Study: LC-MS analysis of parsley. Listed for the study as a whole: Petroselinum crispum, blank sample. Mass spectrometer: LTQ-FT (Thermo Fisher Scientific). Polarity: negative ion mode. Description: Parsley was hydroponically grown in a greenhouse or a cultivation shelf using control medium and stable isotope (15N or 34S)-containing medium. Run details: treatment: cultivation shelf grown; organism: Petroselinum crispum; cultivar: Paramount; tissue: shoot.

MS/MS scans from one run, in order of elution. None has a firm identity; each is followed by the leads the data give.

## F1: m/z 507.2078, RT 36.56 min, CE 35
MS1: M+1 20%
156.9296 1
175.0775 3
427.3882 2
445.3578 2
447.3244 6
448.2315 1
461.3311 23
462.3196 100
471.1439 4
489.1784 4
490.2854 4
Composition C22H35O13-; not identified further. This scan alone may not settle the call. Some main peaks are unassigned, so the spectrum may be mixed.

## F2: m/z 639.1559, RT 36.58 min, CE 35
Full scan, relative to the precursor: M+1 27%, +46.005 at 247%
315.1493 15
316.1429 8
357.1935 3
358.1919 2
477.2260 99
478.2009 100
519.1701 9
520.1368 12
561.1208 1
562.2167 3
Tentative composition C28H31O17-. Another ion of the same compound would help confirm this. Some main peaks are unassigned, so the spectrum may be mixed.

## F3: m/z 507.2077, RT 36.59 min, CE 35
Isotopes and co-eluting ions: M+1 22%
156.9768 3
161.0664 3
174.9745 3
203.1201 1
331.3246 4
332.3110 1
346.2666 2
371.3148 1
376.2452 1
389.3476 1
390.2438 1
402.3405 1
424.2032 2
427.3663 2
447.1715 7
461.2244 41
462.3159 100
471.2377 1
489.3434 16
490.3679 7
Composition C22H35O13-; not identified further. This scan alone may not settle the call. Some main peaks are unassigned, so the spectrum may be mixed.

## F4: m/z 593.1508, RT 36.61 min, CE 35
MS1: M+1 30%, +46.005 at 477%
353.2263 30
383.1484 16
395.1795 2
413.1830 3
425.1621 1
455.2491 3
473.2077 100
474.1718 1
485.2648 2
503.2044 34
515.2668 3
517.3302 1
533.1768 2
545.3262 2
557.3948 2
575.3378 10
Tentative composition C27H29O15-. This scan alone may not settle the call. Some main peaks are unassigned, so the spectrum may be mixed.

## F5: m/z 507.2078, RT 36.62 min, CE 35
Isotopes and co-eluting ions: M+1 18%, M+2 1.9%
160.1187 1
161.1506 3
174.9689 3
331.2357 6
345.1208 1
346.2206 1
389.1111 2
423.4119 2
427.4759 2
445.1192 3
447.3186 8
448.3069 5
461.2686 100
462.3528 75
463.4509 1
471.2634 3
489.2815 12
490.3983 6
Composition C22H35O13-; not identified further. This scan alone may not settle the call. Some main peaks are unassigned, so the spectrum may be mixed.

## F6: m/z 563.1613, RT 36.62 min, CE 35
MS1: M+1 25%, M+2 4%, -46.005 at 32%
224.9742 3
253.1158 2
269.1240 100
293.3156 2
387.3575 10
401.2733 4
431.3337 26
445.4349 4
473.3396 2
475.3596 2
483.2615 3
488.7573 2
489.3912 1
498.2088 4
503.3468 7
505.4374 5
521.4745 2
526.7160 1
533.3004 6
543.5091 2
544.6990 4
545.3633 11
Ranked ion formulas (unconfirmed): C23H31O16- 0.21.

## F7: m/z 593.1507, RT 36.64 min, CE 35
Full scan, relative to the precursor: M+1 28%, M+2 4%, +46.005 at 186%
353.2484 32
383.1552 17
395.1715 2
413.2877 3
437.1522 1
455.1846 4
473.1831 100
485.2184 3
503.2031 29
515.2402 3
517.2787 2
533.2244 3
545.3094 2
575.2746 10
Tentative composition C27H29O15-.
Candidates for C27H30O15 [M-H]-, with the chance of each: kaempferol-3-O-rutinoside, CC1OC(OCC2OC(Oc3c(-c4ccc(O)cc4)oc4cc(O)cc(O)c4c3=O)C(O)C(O)C2O)C(O)C(O)C1O (0.11); Saponarin, O=c1cc(-c2ccc(O)cc2)oc2cc(OC3OC(CO)C(O)C(O)C3O)c(C3OC(CO)C(O)C(O)C3O)c(O)c12 (0.05); Kaempferol-7-O-neohesperidoside, CC1OC(OC2C(Oc3cc(O)c4c(=O)c(O)c(-c5ccc(O)cc5)oc4c3)OC(CO)C(O)C2O)C(O)C(O)C1O (0.03); Veronicastroside, CC1OC(OC2C(Oc3cc(O)c4c(=O)cc(-c5ccc(O)c(O)c5)oc4c3)OC(CO)C(O)C2O)C(O)C(O)C1O (0.03); something else (0.78)

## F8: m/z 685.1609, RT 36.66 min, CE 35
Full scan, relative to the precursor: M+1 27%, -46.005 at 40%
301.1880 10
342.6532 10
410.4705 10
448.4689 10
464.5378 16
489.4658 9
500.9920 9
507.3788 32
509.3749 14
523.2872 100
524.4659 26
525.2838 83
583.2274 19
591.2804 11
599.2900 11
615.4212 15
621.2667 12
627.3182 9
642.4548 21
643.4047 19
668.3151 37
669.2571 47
Tentative composition C29H33O19-. This scan alone may not settle the call. Some main peaks are unassigned, so the spectrum may be mixed.

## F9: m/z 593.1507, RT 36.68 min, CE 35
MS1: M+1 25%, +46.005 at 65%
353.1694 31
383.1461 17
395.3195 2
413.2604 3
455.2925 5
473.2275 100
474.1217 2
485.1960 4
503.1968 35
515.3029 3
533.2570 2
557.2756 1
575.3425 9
Tentative composition C27H29O15-. This scan alone may not settle the call. Some main peaks are unassigned, so the spectrum may be mixed.

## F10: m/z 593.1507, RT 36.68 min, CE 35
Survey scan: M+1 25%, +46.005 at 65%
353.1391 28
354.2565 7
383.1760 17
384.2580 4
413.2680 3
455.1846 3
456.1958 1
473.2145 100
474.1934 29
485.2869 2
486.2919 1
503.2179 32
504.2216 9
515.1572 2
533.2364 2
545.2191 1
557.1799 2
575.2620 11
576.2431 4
Tentative composition C27H29O15-. This scan alone may not settle the call. Some main peaks are unassigned, so the spectrum may be mixed.

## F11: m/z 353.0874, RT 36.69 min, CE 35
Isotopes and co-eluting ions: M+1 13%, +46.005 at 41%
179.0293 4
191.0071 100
Composition C16H17O9-; not identified further. This scan alone may not settle the call. Some main peaks are unassigned, so the spectrum may be mixed.

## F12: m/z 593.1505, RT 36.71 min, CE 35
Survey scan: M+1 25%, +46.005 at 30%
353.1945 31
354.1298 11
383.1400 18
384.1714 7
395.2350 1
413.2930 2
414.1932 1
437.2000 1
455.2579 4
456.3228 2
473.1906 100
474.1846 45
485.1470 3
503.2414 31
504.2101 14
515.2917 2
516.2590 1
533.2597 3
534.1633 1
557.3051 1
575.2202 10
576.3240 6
Tentative composition C27H29O15-. This scan alone may not settle the call. Some main peaks are unassigned, so the spectrum may be mixed.

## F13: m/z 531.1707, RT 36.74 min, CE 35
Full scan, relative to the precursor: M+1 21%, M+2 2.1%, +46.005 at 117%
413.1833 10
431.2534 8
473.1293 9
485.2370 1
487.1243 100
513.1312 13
Ranked ion formulas (unconfirmed): C31H26F3N2OS- 0.32.

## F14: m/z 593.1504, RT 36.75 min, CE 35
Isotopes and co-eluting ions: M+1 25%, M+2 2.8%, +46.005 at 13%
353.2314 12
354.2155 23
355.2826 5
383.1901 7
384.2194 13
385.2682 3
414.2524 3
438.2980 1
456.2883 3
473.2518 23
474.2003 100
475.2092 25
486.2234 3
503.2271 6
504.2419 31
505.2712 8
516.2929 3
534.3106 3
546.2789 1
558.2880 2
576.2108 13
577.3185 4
Composition C27H29O15-; not identified further. This scan alone may not settle the call. Some main peaks are unassigned, so the spectrum may be mixed.

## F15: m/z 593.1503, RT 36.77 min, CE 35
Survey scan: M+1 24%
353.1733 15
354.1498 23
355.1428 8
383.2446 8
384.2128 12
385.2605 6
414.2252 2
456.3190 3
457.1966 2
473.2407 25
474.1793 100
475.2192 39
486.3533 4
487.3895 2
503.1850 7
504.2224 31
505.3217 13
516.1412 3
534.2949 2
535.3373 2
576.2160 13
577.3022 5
Composition C27H29O15-; not identified further. This scan alone may not settle the call. Some main peaks are unassigned, so the spectrum may be mixed.

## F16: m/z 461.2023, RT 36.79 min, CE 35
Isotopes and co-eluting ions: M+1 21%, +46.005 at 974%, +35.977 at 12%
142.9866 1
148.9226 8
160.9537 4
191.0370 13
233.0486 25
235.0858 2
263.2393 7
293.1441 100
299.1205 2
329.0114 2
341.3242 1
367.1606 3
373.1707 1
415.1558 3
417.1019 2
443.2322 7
Tentative composition C21H33O11-. Another ion of the same compound would help confirm this.

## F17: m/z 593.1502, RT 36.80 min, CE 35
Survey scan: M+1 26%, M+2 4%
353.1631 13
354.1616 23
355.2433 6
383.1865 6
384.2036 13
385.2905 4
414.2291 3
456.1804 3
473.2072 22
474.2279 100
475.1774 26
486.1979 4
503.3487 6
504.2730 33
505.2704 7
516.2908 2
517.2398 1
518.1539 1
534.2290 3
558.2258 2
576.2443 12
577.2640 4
Composition C27H29O15-; not identified further. This scan alone may not settle the call. Some main peaks are unassigned, so the spectrum may be mixed.

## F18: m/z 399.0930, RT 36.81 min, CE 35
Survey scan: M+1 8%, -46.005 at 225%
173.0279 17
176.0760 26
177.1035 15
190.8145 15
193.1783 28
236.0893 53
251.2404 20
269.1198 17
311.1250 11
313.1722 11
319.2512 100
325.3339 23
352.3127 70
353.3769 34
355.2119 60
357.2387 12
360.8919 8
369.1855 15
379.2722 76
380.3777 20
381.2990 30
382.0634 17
Tentative composition C17H19O11-. This scan alone may not settle the call. Some main peaks are unassigned, so the spectrum may be mixed.

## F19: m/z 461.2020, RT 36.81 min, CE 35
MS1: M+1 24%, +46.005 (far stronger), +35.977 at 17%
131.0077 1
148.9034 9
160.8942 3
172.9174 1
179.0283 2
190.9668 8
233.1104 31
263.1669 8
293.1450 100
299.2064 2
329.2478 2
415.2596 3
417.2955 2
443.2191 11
Tentative composition C21H33O11-. Another ion of the same compound would help confirm this.

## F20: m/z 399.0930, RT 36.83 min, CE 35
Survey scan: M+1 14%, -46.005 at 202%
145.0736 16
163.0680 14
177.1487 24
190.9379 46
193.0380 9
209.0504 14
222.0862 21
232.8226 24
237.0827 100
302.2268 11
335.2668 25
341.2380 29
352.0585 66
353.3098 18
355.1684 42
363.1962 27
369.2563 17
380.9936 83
Tentative composition C17H19O11-. This scan alone may not settle the call. Some main peaks are unassigned, so the spectrum may be mixed.

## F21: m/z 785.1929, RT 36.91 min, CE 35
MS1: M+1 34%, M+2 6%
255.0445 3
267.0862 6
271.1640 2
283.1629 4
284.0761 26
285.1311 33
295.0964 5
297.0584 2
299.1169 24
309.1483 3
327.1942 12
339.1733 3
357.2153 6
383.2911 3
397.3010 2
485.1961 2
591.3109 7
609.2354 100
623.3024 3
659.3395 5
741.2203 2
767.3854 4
Tentative composition C37H37O19-. This scan alone may not settle the call.

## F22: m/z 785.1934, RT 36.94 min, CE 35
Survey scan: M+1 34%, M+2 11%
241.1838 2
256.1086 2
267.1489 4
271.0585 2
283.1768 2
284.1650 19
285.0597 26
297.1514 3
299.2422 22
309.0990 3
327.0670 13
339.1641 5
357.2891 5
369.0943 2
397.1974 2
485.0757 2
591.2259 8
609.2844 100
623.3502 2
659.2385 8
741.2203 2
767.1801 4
Tentative composition C37H37O19-. This scan alone may not settle the call. Some main peaks are unassigned, so the spectrum may be mixed.
